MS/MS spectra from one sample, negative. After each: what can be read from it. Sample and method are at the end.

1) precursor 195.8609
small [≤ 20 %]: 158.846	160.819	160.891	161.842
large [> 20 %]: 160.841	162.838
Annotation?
Likely inorganic or metal-containing ion. The spectrum may be mixed. Eluted at 439 s. Energy setting: 40.

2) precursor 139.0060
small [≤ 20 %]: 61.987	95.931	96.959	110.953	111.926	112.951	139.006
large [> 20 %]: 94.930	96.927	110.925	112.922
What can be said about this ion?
Likely inorganic or metal-containing ion. The spectrum may be mixed. Eluted at 439 s. Energy setting: 40.

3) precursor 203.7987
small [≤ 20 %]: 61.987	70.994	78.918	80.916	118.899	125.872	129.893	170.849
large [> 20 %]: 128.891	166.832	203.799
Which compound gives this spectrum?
Likely inorganic or metal-containing ion. Eluted at 439 s. Energy setting: 40.

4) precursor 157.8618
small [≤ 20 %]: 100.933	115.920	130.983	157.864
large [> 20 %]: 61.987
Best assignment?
Likely inorganic or metal-containing ion. The spectrum may be mixed. Eluted at 440 s. Energy setting: 40.

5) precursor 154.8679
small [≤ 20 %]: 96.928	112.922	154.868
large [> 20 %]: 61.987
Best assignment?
Likely inorganic or metal-containing ion. A better scan would help confirm this. Eluted at 440 s. Energy setting: 40.

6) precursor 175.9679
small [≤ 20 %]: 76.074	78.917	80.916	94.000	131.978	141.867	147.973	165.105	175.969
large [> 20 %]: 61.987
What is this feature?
Likely inorganic or metal-containing ion. Eluted at 440 s. Energy setting: 40.

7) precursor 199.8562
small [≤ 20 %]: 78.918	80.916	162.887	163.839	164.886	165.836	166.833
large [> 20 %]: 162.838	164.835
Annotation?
Likely inorganic or metal-containing ion. The spectrum may be mixed. Eluted at 440 s. Energy setting: 40.

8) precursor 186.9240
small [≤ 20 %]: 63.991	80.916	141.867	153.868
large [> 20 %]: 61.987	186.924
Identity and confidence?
Likely inorganic or metal-containing ion. Eluted at 440 s. Energy setting: 40.

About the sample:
Organism or sample type: Homo sapiens
Mass spectrometer: Thermo Orbitrap Exploris 120
This injection: material: whole blood; method: negative ion mode, C18; chromatography: Reversed phase; ACQUITY UPLC BEH C18 (100 x 2.1mm,1.7um)
Study: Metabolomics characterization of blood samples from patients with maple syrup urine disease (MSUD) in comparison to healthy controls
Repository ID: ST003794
